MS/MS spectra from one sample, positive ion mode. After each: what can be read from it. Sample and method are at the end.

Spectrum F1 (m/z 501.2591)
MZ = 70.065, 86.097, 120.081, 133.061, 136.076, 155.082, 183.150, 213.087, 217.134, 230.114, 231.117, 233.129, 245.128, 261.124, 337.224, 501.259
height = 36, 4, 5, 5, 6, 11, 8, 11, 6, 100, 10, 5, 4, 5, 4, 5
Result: By mass alone: 155.082 C7H11N2O2+, 136.076 C8H10NO+, 70.065 C4H8N+. Commonly read as 70.065 (proline immonium), though other structures fit. Formula: undetermined. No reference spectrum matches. Retention time: 5.4 min.

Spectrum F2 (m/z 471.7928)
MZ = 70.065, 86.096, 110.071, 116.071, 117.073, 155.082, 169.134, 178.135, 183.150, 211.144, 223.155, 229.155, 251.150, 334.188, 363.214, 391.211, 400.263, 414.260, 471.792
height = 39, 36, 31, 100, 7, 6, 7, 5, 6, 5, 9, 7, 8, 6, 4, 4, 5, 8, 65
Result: By mass alone: 116.071 C5H10NO2+, 86.096 C5H12N+, 70.065 C4H8N+. Commonly read as 86.096 (leucine or isoleucine immonium), 70.065 (proline immonium), though other structures fit. Formula: undetermined. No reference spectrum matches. Retention time: 5.4 min.

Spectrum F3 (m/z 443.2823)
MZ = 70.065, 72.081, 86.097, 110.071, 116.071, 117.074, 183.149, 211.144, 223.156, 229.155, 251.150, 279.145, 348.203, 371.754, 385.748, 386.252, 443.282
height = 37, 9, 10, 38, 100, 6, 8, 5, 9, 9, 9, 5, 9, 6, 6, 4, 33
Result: By mass alone: 116.071 C5H10NO2+, 110.071 C5H8N3+, 70.065 C4H8N+. Commonly read as 110.071 (histidine immonium), 70.065 (proline immonium), though other structures fit. Formula: undetermined. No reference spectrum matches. Retention time: 5.4 min.

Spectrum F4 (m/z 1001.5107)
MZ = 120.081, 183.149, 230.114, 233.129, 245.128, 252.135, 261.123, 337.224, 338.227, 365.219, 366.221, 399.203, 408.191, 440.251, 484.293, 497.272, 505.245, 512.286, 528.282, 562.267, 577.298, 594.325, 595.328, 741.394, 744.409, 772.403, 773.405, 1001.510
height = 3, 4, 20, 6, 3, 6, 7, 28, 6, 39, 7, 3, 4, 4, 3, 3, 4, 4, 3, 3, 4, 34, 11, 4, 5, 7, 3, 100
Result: [M+H]+ of C50H68N10O12; a weak lead is CCC(C)C(NC(=O)C1CCCN1C(=O)CNC(=O)C1CCCN1C(=O)C(Cc1ccccc1)NC(=O)C1CCCN1C(=O)C(N)Cc1ccc(O)cc1)C(=O)N1CCCC1C(=O)NC(CC(N)=O)C(=O)O or something close to it. Class: Carboxylic acids and derivatives. Retention time: 5.4 min.
Chance of each structure for C50H68N10O12 [M+H]+: CCC(C)C(NC(=O)C1CCCN1C(=O)CNC(=O)C1CCCN1C(=O)C(Cc1ccccc1)NC(=O)C1CCCN1C(=O)C(N)Cc1ccc(O)cc1)C(=O)N1CCCC1C(=O)NC(CC(N)=O)C(=O)O, p=38%; something else, p=62%

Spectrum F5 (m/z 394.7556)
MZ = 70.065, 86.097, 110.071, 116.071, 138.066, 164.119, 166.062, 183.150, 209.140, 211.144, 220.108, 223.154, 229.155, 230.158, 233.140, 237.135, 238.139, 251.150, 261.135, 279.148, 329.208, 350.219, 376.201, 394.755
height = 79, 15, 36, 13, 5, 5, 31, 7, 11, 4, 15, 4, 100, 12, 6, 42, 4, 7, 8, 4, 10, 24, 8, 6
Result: By mass alone: 110.071 C5H8N3+, 86.097 C5H12N+, 70.065 C4H8N+. Commonly read as 110.071 (histidine immonium), 86.097 (leucine or isoleucine immonium), 70.065 (proline immonium), though other structures fit. Formula: undetermined. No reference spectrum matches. Retention time: 5.4 min.

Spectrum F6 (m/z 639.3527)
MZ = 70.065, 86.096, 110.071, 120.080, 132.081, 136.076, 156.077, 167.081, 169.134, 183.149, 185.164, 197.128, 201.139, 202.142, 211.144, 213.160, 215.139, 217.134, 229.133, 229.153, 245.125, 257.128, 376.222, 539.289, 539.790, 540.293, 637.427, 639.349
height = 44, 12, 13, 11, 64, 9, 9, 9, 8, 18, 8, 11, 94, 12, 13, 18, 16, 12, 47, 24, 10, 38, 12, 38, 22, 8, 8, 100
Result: Best ion formula, uncertain: C33H47N6O7+. A better scan would help confirm this. Retention time: 5.5 min.

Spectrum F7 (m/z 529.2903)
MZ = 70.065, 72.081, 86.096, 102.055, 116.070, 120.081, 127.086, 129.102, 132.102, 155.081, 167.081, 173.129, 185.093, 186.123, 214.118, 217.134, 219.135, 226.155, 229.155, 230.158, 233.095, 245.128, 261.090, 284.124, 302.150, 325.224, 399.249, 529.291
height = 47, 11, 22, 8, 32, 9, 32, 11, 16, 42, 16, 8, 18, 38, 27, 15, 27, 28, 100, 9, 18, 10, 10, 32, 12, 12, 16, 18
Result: By mass alone: 155.081 C7H11N2O2+, 127.086 C6H11N2O+, 70.065 C4H8N+. Commonly read as 70.065 (proline immonium), though other structures fit. Formula: undetermined. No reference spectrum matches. Retention time: 5.5 min.

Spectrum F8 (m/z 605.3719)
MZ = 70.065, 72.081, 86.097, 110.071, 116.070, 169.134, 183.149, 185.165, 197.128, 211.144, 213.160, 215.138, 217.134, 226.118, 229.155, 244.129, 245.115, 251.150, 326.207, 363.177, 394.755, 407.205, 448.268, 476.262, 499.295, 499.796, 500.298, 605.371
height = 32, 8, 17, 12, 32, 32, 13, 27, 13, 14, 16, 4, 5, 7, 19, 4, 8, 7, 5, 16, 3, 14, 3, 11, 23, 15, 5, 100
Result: By mass alone: 169.134 C9H17N2O+, 116.070 C5H10NO2+, 70.065 C4H8N+. Commonly read as 70.065 (proline immonium), though other structures fit. Formula: undetermined. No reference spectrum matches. Retention time: 5.5 min.

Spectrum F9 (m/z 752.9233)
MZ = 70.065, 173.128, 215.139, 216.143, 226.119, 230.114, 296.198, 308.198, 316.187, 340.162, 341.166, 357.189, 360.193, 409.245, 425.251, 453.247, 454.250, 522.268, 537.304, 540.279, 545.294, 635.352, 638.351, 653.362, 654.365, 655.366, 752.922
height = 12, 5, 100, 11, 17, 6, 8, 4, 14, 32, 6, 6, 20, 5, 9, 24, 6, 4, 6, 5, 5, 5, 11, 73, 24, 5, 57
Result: By mass alone: 173.128 C8H17N2O2+, 70.065 C4H8N+. Formula: undetermined. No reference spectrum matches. Retention time: 5.5 min.

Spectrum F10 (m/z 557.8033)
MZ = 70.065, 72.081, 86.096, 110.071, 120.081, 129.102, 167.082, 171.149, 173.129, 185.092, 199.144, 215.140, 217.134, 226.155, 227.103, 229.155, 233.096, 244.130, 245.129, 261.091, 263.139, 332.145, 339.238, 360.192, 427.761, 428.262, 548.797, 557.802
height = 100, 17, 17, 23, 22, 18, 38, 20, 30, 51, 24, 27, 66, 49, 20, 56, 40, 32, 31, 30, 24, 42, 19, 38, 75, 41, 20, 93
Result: By mass alone: 173.129 C8H17N2O2+, 167.082 C8H11N2O2+, 70.065 C4H8N+. Commonly read as 70.065 (proline immonium), though other structures fit. Formula: undetermined. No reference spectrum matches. Retention time: 5.5 min.

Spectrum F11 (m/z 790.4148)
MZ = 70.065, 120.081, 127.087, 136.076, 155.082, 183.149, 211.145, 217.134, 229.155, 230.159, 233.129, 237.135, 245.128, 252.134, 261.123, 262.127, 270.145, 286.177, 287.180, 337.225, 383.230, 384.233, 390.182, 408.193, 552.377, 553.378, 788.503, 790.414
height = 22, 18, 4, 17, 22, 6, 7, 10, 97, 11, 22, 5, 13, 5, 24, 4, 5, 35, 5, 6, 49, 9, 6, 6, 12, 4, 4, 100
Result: [M+H]+ of C41H55N7O9; probably CCC(C)C(NC(=O)C1CCCN1C(=O)CNC(=O)C1CCCN1C(=O)C(Cc1ccccc1)NC(=O)C1CCCN1C(=O)C(N)Cc1ccc(O)cc1)C(=O)O or a near isomer. Retention time: 5.5 min.
Chance of each structure for C41H55N7O9 [M+H]+: CCC(C)C(NC(=O)C1CCCN1C(=O)CNC(=O)C1CCCN1C(=O)C(Cc1ccccc1)NC(=O)C1CCCN1C(=O)C(N)Cc1ccc(O)cc1)C(=O)O, p=73%; something else, p=27%

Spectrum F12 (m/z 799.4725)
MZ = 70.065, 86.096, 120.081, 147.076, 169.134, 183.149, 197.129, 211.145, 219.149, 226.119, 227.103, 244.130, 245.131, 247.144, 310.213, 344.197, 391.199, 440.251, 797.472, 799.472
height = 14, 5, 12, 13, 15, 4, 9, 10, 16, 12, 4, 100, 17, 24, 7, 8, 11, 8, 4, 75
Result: Ion C40H63N8O9+, likely [M+H]+ of C40H62N8O9; structure open. Class: Carboxylic acids and derivatives. Retention time: 5.5 min.

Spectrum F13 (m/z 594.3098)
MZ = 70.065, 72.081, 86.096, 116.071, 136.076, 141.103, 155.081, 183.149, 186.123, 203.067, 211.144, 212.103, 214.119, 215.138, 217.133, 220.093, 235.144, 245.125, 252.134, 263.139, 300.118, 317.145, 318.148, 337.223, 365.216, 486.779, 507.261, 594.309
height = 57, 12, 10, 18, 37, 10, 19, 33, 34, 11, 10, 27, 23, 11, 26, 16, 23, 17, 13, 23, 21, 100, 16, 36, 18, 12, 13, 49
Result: By mass alone: 136.076 C8H10NO+, 116.071 C5H10NO2+, 70.065 C4H8N+. Commonly read as 136.076 (tyrosine immonium), 70.065 (proline immonium), though other structures fit. Formula: undetermined. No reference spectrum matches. Retention time: 5.6 min.

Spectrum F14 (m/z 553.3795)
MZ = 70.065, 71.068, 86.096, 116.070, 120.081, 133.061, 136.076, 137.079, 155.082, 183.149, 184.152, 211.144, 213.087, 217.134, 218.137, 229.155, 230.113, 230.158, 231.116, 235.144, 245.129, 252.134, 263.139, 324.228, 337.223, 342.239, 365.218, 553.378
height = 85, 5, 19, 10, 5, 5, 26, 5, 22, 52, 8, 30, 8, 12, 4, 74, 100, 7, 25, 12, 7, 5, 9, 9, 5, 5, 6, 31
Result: Ion C28H50N5O6+, likely [M+H]+ of C28H49N5O6; structure open. What was isolated is the M+1 isotope of that ion. Retention time: 5.6 min.

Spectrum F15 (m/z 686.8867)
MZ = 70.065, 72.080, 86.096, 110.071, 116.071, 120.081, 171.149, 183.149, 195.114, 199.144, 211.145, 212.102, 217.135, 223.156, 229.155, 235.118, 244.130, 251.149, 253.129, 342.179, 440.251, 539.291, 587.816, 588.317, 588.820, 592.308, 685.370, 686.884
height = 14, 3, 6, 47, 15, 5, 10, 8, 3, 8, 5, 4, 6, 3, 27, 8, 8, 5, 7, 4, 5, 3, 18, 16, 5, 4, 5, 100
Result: By mass alone: 116.071 C5H10NO2+, 110.071 C5H8N3+, 70.065 C4H8N+. Commonly read as 110.071 (histidine immonium), 70.065 (proline immonium), though other structures fit. Formula: undetermined. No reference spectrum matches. Retention time: 5.6 min.

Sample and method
MS platform: impact
Run type: blank
Dataset: Burkholderia trimethoprim LB
